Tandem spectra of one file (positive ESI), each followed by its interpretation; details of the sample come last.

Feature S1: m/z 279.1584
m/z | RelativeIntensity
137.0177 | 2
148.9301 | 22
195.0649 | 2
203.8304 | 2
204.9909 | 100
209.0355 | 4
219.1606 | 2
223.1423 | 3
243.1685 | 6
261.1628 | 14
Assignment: Composition C16H23O4+; not identified further. This scan alone may not settle the call. Much of the strong signal is not assigned to this ion. Elutes at 461 s.

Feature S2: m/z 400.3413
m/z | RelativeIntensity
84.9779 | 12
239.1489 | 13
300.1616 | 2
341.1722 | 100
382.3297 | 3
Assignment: Composition C23H46NO4+; not identified further. Much of the strong signal is not assigned to this ion. Elutes at 436 s.

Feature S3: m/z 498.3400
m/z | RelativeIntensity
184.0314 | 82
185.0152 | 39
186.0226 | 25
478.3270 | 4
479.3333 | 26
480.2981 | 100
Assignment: Best ion formula, uncertain: C27H48NO7+. This scan alone may not settle the call. Much of the strong signal is not assigned to this ion. Elutes at 437 s.

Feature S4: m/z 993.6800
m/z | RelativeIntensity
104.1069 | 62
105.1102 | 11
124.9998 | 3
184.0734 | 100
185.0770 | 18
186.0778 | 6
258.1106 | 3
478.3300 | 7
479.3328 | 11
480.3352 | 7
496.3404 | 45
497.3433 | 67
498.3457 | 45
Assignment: Best ion formula, uncertain: C48H101N2O14P2+. The selected precursor is its M+2 isotope peak. Confidence 0.51. Elutes at 454 s.

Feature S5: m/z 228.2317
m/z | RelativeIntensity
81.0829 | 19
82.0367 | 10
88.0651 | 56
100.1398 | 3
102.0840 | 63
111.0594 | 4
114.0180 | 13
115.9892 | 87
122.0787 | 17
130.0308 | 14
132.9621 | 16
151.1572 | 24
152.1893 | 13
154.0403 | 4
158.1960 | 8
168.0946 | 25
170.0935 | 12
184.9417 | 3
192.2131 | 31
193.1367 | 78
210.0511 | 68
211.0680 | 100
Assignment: Best ion formula, uncertain: C14H30NO+. This scan alone may not settle the call. Much of the strong signal is not assigned to this ion. Elutes at 456 s.

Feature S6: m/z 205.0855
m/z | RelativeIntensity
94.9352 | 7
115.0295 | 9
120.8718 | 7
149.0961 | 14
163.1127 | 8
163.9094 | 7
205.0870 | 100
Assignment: Best ion formula, uncertain: C12H13O3+. Elutes at 431 s.

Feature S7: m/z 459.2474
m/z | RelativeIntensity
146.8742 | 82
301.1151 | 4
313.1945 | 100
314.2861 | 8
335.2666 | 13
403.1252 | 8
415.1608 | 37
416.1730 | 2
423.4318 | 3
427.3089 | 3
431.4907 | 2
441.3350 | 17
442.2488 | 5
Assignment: Best ion formula, uncertain: C21H41NaO7P+. This scan alone may not settle the call. Elutes at 455 s.

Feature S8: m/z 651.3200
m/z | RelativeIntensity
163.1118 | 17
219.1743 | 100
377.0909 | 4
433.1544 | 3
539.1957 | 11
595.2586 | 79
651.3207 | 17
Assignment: Ranked ion formulas (unconfirmed): C30H51O15+ 0.84. The first would be C30H50O15 as [M+H]+. Under C30H51O15+: fragments: 595.2586 C26H43O15+, 539.1957 C22H35O15+, 377.0909 C11H21O14+, 219.1743 C15H23O+, 163.1118 C11H15O+. Precursor loses C4H8 to 595.2586. Elutes at 434 s.

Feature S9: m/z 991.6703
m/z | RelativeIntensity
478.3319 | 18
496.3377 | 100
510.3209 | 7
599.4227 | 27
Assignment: Best ion formula, uncertain: C48H101N2O14P2+. Confidence 0.82. Elutes at 450 s.
Annotated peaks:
- 478.3319 C31H44NO3+
- 510.3209 C31H44NO5+

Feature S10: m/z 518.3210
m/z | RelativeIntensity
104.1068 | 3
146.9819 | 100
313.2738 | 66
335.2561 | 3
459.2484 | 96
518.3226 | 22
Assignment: Tentatively the lipid LPC 16:0 (C24H50NO7P, [M+Na]+). Confidence 0.64. Elutes at 433 s.
Annotated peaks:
- 146.9819 C2H5NaO4P+
- 313.2738 C19H37O3+
- 459.2484 C21H41NaO7P+
- 518.3226 C24H50NNaO7P+ precursor

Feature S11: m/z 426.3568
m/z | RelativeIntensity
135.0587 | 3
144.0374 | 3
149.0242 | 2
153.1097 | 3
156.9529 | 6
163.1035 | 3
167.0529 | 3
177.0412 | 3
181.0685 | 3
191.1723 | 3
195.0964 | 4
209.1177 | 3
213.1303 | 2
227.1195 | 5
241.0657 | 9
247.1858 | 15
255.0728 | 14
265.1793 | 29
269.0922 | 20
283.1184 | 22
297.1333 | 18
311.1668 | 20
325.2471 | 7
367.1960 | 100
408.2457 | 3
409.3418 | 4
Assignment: Composition C25H48NO4+; not identified further. This scan alone may not settle the call. Much of the strong signal is not assigned to this ion. Elutes at 449 s.

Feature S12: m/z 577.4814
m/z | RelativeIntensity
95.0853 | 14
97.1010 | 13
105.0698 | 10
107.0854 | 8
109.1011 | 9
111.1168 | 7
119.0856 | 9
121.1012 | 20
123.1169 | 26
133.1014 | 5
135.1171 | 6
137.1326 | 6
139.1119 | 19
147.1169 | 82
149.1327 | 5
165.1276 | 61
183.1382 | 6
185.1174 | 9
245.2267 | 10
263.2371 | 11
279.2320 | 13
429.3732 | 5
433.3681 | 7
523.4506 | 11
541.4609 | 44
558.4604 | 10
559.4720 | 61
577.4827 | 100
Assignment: Best ion formula, uncertain: C36H65O5+. This scan alone may not settle the call. Confidence 0.74. Elutes at 443 s.
Annotated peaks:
- 95.0853 C7H11+
- 97.1010 C7H13+
- 105.0698 C8H9+
- 107.0854 C8H11+
- 109.1011 C8H13+
- 111.1168 C8H15+
- 119.0856 C9H11+
- 121.1012 C9H13+
- 123.1169 C9H15+
- 133.1014 C10H13+
- 135.1171 C10H15+
- 137.1326 C10H17+
- 139.1119 C9H15O+
- 147.1169 C11H15+
- 149.1327 C11H17+
- 165.1276 C11H17O+
- 183.1382 C11H19O2+
- 185.1174 C10H17O3+
- 245.2267 C18H29+
- 263.2371 C18H31O+
- 279.2320 C18H31O2+
- 429.3732 C29H49O2+
- 433.3681 C28H49O3+
- 523.4506 C36H59O2+
- 541.4609 C36H61O3+
- 559.4720 C36H63O4+
- 577.4827 C36H65O5+ precursor

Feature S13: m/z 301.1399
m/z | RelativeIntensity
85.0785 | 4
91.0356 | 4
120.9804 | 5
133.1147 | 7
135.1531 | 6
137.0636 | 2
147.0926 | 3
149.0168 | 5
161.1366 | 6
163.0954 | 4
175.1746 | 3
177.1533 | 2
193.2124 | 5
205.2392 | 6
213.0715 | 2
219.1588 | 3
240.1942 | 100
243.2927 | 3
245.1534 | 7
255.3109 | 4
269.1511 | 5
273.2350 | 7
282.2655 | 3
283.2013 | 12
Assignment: Composition C16H22NaO4+; not identified further. This ion alone may not settle the call. Elutes at 458 s.

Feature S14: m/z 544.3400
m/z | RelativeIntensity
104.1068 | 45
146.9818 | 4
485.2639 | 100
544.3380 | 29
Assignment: Best ion formula, uncertain: C28H51NO7P+. Elutes at 463 s.

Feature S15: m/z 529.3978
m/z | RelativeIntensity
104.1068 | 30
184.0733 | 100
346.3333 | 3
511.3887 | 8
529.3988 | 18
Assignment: Ranked ion formulas (unconfirmed): C32H53N2O4+ 0.72; C25H58N2O7P+ 0.25. Under C32H53N2O4+: peaks explained: 511.3887 C32H51N2O3+, 104.1068 C5H14NO+. Elutes at 458 s.

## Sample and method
Organism: Homo sapiens
Acquired on: LTQ Velos ETD
Study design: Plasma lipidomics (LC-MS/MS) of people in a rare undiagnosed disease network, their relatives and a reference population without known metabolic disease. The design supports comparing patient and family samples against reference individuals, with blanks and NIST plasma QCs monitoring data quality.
Method: LC-MS/MS lipidomics positive mode
Clinical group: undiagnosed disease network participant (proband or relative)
Material: blood plasma
Study: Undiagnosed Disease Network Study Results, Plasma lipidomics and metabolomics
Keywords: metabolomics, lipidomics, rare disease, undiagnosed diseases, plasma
